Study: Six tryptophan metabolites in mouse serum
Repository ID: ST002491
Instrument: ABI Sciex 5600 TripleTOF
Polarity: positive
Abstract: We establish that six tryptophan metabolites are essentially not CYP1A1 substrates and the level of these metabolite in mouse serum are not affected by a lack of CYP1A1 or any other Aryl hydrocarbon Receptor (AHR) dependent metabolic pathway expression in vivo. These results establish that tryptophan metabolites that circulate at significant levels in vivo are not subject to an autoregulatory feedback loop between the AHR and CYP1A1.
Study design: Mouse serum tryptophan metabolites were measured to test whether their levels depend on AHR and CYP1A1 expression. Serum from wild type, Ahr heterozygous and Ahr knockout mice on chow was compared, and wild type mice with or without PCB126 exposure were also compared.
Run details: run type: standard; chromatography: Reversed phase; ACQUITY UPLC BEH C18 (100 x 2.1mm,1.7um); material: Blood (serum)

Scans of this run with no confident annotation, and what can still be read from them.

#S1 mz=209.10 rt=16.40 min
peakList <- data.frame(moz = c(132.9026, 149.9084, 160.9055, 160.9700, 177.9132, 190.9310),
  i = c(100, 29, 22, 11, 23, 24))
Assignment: Reads as inorganic or metal-containing ion.

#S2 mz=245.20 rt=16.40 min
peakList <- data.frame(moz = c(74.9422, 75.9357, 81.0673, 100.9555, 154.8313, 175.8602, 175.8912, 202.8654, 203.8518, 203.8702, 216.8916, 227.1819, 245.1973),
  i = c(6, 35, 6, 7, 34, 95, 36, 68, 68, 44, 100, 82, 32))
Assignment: Reads as inorganic or metal-containing ion. This scan alone may not settle the call.

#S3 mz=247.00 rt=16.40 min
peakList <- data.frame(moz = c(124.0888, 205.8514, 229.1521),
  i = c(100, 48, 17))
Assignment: Reads as inorganic or metal-containing ion. This scan alone may not settle the call.
